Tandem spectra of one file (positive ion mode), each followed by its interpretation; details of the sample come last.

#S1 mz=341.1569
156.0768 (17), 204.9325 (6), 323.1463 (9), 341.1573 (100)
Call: Ion formula probably C15H26NaO7+. This scan alone may not settle the call. Elutes at 65 s.

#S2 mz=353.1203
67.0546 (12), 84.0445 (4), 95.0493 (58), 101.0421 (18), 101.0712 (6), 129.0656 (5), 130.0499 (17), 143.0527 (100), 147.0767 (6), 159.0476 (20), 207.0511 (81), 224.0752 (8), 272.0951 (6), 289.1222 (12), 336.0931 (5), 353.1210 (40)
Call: Likely formula C13H24N2O5S2 ([M+H]+, ion C13H25N2O5S2+). Likely class: Carboxylic acids and derivatives. Confidence 0.73. Elutes at 58 s.
Fragment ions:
- 67.0546 C5H7+
- 84.0445 C4H6NO+
- 95.0493 C6H7O+
- 101.0421 C5H9S+
- 101.0712 C4H9N2O+
- 129.0656 C5H9N2O2+
- 130.0499 C5H8NO3+
- 143.0527 C7H11OS+
- 147.0767 C5H11N2O3+
- 159.0476 C7H11O2S+
- 207.0511 C8H15O2S2+
- 272.0951 C12H18NO4S+ loss of CH7NOS
- 289.1222 C12H21N2O4S+ loss of CH4OS
- 336.0931 C13H22NO5S2+ loss of NH3
- 353.1210 C13H25N2O5S2+ (precursor)

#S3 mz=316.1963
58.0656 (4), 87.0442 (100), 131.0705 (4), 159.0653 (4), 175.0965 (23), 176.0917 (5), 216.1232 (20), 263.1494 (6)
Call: Ion formula probably C12H30NO8+. This ion alone may not settle the call. Confidence 0.75. Elutes at 70 s.
Fragment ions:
- 58.0656 C3H8N+
- 87.0442 C4H7O2+
- 131.0705 C6H11O3+
- 159.0653 C7H11O4+
- 216.1232 C10H18NO4+
- 263.1494 C12H23O6+ loss of 2 H2O + NH3

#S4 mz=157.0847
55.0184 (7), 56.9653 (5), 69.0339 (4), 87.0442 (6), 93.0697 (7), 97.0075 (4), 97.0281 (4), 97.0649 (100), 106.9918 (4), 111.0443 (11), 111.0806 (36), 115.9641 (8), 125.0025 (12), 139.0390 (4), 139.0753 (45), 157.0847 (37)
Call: Precursor loses H2O to 139.0753. By mass alone: 111.0806 C7H11O+, 111.0443 C6H7O2+, 97.0649 C6H9O+, 93.0697 C7H9+, 87.0442 C4H7O2+. Formula: undetermined. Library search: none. Elutes at 46 s.

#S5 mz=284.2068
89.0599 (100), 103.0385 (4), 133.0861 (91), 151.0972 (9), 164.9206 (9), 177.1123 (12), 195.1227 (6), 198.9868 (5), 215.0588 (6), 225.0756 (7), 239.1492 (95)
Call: [M+NH4]+ of C12H26O6; best candidate, uncertain: 3,6,9,12,15-Pentaoxaheptadecan-1-ol, CCOCCOCCOCCOCCOCCO. Likely class: Organooxygen compounds. Confidence 0.54. Elutes at 58 s.
Fragment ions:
- 89.0599 C4H9O2+
- 103.0385 C4H7O3+
- 133.0861 C6H13O3+
- 151.0972 C6H15O4+
- 195.1227 C8H19O5+ loss of C4H11NO
- 239.1492 C10H23O6+ loss of C2H7N
Chance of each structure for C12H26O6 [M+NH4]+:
- 3,6,9,12,15-Pentaoxaheptadecan-1-ol, CCOCCOCCOCCOCCOCCO, p=54%
- other, p=46%

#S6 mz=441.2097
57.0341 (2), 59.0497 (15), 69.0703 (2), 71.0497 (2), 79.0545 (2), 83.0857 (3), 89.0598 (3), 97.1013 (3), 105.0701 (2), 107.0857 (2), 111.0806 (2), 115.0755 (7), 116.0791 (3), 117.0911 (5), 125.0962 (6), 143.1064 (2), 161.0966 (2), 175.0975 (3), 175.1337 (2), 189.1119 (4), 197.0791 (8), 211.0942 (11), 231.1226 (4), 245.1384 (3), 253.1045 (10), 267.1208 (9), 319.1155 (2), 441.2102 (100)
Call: Likely formula C20H34O9 ([M+Na]+, ion C20H34NaO9+). Confidence 0.89. Elutes at 226 s.
Fragment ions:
- 57.0341 C3H5O+
- 59.0497 C3H7O+
- 69.0703 C5H9+
- 71.0497 C4H7O+
- 79.0545 C6H7+
- 83.0857 C6H11+
- 89.0598 C4H9O2+
- 97.1013 C7H13+
- 105.0701 C8H9+
- 107.0857 C8H11+
- 111.0806 C7H11O+
- 115.0755 C6H11O2+
- 117.0911 C6H13O2+
- 125.0962 C8H13O+
- 143.1064 C8H15O2+
- 161.0966 C11H13O+
- 175.0975 C8H15O4+
- 175.1337 C9H19O3+
- 189.1119 C9H17O4+
- 197.0791 C8H14NaO4+
- 211.0942 C9H16NaO4+
- 231.1226 C11H19O5+
- 245.1384 C12H21O5+
- 253.1045 C11H18NaO5+
- 267.1208 C12H20NaO5+
- 441.2102 C20H34NaO9+ (precursor)

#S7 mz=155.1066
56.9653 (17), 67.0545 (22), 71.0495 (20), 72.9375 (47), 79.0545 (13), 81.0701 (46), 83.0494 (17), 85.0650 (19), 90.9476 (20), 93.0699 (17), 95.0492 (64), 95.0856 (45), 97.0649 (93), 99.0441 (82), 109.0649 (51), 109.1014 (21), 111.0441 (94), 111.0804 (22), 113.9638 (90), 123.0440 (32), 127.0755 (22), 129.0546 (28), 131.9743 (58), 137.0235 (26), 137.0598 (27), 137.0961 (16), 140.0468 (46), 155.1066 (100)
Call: Likely formula C9H14O2 ([M+H]+, ion C9H15O2+). Confidence 0.83. Elutes at 63 s.
Fragment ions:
- 67.0545 C5H7+ loss of C4H8O2
- 71.0495 C4H7O+ loss of C5H8O
- 79.0545 C6H7+ loss of C3H8O2
- 81.0701 C6H9+ loss of C3H6O2
- 83.0494 C5H7O+ loss of C4H8O
- 85.0650 C5H9O+ loss of C4H6O
- 93.0699 C7H9+ loss of C2H6O2
- 95.0492 C6H7O+ loss of C3H8O
- 95.0856 C7H11+ loss of C2H4O2
- 97.0649 C6H9O+ loss of C3H6O
- 99.0441 C5H7O2+ loss of C4H8
- 109.0649 C7H9O+ loss of C2H6O
- 109.1014 C8H13+ loss of CH2O2
- 111.0441 C6H7O2+ loss of C3H8
- 111.0804 C7H11O+ loss of C2H4O
- 127.0755 C7H11O2+ loss of C2H4
- 137.0961 C9H13O+ loss of H2O
- 155.1066 C9H15O2+ (precursor)

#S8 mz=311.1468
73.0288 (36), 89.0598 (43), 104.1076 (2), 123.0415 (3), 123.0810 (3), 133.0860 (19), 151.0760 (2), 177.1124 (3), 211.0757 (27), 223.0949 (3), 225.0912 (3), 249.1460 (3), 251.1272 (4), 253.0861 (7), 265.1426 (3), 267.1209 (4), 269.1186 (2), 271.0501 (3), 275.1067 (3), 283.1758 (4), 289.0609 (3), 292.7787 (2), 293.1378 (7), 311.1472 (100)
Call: Ion formula probably C14H24NaO6+. Confidence 0.78. Elutes at 135 s.
Fragment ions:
- 73.0288 C3H5O2+
- 89.0598 C4H9O2+
- 123.0415 C5H8NaO2+
- 123.0810 C8H11O+
- 133.0860 C6H13O3+
- 151.0760 C9H11O2+
- 177.1124 C8H17O4+
- 223.0949 C10H16NaO4+ loss of C4H8O2
- 249.1460 C13H22NaO3+ loss of CH2O3
- 251.1272 C14H19O4+ loss of H5NaO2
- 267.1209 C12H20NaO5+ loss of C2H4O
- 311.1472 C14H24NaO6+ (precursor)

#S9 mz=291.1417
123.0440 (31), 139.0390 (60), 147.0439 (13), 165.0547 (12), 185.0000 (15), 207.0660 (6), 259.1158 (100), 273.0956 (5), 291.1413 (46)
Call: Precursor loses CH4O to 259.1158. By mass alone: 123.0440 C7H7O2+. Formula candidates: C11H24NaO7+ 0.48. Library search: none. Elutes at 56 s.

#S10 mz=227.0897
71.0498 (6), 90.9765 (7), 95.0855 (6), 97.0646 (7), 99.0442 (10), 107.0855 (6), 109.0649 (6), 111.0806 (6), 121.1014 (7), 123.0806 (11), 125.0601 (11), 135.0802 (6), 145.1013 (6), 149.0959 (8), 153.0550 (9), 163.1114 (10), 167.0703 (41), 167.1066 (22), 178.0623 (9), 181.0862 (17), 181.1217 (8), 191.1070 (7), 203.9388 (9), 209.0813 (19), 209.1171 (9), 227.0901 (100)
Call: Ion formula probably C9H16NaO5+. This spectrum alone may not be enough to confirm it. Confidence 0.56. Elutes at 119 s.
Fragment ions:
- 71.0498 C4H7O+
- 95.0855 C7H11+
- 97.0646 C6H9O+
- 99.0442 C5H7O2+
- 107.0855 C8H11+
- 109.0649 C7H9O+
- 111.0806 C7H11O+
- 123.0806 C8H11O+
- 125.0601 C7H9O2+
- 135.0802 C9H11O+ loss of H5NaO4
- 153.0550 C8H9O3+ loss of CH7NaO2
- 167.0703 C9H11O3+ loss of H5NaO2
- 227.0901 C9H16NaO5+ (precursor)

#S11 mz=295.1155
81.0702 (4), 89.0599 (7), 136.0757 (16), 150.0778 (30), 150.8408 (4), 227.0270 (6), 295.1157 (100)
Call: Ion formula probably C13H20NaO6+. This ion alone may not settle the call. Elutes at 111 s.

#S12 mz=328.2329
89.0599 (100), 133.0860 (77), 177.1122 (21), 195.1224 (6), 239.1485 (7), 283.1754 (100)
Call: [M+NH4]+ of C14H30O7; best candidate, uncertain: CCOCCOCCOCCOCCOCCOCCO. Confidence 0.63. Elutes at 78 s.
Fragment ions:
- 89.0599 C4H9O2+
- 133.0860 C6H13O3+
- 177.1122 C8H17O4+
- 195.1224 C8H19O5+
- 239.1485 C10H23O6+ loss of C4H11NO
- 283.1754 C12H27O7+ loss of C2H7N
Chance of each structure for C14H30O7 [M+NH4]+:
- CCOCCOCCOCCOCCOCCOCCO, p=63%
- other, p=37%

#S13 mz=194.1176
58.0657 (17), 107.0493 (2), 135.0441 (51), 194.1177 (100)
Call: Likely formula C11H16NO2 ([M]+, ion C11H16NO2+). Confidence 0.88. Elutes at 105 s.
Fragment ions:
- 58.0657 C3H8N+
- 107.0493 C7H7O+ loss of C4H9NO
- 135.0441 C8H7O2+ loss of C3H9N
- 194.1177 C11H16NO2+ (precursor)
Chance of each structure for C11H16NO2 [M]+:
- (4-carboxyphenyl)methyl-trimethylazanium, C[N+](C)(C)Cc1ccc(C(=O)O)cc1, p=52%
- (3-carboxyphenyl)methyl-trimethylazanium, C[N+](C)(C)Cc1cccc(C(=O)O)c1, p=6%
- other, p=42%

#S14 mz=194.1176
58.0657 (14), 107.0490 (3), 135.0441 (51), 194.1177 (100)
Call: Likely formula C11H16NO2 ([M]+, ion C11H16NO2+). Confidence 0.88. Elutes at 56 s.
Fragment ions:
- 58.0657 C3H8N+
- 107.0490 C7H7O+ loss of C4H9NO
- 135.0441 C8H7O2+ loss of C3H9N
- 194.1177 C11H16NO2+ (precursor)
Chance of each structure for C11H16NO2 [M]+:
- (4-carboxyphenyl)methyl-trimethylazanium, C[N+](C)(C)Cc1ccc(C(=O)O)cc1, p=52%
- (3-carboxyphenyl)methyl-trimethylazanium, C[N+](C)(C)Cc1cccc(C(=O)O)c1, p=6%
- other, p=42%

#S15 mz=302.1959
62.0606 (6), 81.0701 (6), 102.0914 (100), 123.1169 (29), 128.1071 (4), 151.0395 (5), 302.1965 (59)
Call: [M+H]+ of C15H27NO5; best candidate, uncertain: CC1(C)CC(OC(=O)CCC(=O)O)CC(C)(C)N1CCO. Confidence 0.64. Elutes at 47 s.
Fragment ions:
- 62.0606 C2H8NO+
- 81.0701 C6H9+
- 102.0914 C5H12NO+
- 123.1169 C9H15+
- 128.1071 C7H14NO+
- 151.0395 C8H7O3+
- 302.1965 C15H28NO5+ (precursor)
Chance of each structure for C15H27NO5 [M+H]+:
- CC1(C)CC(OC(=O)CCC(=O)O)CC(C)(C)N1CCO, p=64%
- CC1(C)CC(O)CC(C)(C)N1CCOC(=O)CCC(=O)O, p=5%
- CCON1C(C)(C)CC(OC(=O)CCC(=O)O)CC1(C)C, p=4%
- CC(O)N1C(C)(C)CC(OC(=O)CCC(=O)O)CC1(C)C, p=3%
- other, p=24%

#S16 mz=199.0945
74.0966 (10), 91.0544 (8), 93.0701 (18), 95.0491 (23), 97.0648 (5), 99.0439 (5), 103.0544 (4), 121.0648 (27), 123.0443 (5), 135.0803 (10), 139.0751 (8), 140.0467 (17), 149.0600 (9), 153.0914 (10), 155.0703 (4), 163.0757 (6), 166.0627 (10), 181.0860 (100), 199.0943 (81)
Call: By mass alone: 135.0803 C9H11O+, 123.0443 C7H7O2+, 121.0648 C8H9O+, 95.0491 C6H7O+. Formula: undetermined. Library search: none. Elutes at 71 s.

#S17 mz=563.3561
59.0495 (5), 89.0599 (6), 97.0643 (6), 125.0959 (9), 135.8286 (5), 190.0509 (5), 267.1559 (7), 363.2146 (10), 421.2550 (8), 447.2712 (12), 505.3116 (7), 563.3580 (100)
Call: Likely formula C30H52O8 ([M+Na]+, ion C30H52NaO8+). Confidence 0.78. Elutes at 250 s.
Fragment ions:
- 59.0495 C3H7O+
- 97.0643 C6H9O+
- 125.0959 C8H13O+
- 267.1559 C13H24NaO4+
- 363.2146 C19H32NaO5+
- 421.2550 C22H38NaO6+
- 447.2712 C24H40NaO6+
- 563.3580 C30H52NaO8+ (precursor)
Chance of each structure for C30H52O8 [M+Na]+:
- CC(C)(O)C=CCC(C)(O)C1CCC(C)(C2CCC(C3(C)CCC(C(C)(O)CC=CC(C)(C)OO)O3)O2)O1, p=23%
- other, p=77%

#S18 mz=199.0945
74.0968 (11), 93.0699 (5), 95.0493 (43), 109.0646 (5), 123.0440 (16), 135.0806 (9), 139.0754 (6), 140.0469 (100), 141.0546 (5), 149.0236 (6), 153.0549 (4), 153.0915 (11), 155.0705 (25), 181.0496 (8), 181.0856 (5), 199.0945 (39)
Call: By mass alone: 155.0705 C8H11O3+, 123.0440 C7H7O2+, 109.0646 C7H9O+. Formula: undetermined. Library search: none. Elutes at 55 s.

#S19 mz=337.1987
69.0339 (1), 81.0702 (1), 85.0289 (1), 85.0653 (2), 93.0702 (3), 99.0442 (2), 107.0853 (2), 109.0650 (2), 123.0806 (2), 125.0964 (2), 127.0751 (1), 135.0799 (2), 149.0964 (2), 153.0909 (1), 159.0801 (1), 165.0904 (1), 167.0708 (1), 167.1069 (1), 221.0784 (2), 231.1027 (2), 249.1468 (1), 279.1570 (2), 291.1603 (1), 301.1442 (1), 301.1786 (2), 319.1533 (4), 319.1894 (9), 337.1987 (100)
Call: Ion formula probably C17H30NaO5+. This scan alone may not settle the call. Confidence 0.73. Elutes at 181 s.
Fragment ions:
- 69.0339 C4H5O+
- 81.0702 C6H9+
- 85.0289 C4H5O2+
- 85.0653 C5H9O+
- 93.0702 C7H9+
- 99.0442 C5H7O2+
- 107.0853 C8H11+
- 109.0650 C7H9O+
- 123.0806 C8H11O+
- 125.0964 C8H13O+
- 127.0751 C7H11O2+
- 135.0799 C9H11O+
- 149.0964 C10H13O+
- 153.0909 C9H13O2+
- 159.0801 C11H11O+
- 165.0904 C10H13O2+
- 167.0708 C9H11O3+
- 167.1069 C10H15O2+
- 221.0784 C10H14NaO4+
- 249.1468 C13H22NaO3+ loss of C4H8O2
- 279.1570 C14H24NaO4+ loss of C3H6O
- 337.1987 C17H30NaO5+ (precursor)

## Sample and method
Organism: Homo sapiens
MS platform: Q Exactive
Study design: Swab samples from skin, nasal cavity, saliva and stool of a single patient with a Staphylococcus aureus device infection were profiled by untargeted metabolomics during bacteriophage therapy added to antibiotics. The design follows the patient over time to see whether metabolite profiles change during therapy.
Extract: ethanol-water (1:1)
Time: day 5
Material: skin swab
Clinical group: Staphylococcus aureus device infection
Method: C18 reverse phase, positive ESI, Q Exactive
Treatment: bacteriophage therapy with antibiotics
Data set: Bacteriophage
Repository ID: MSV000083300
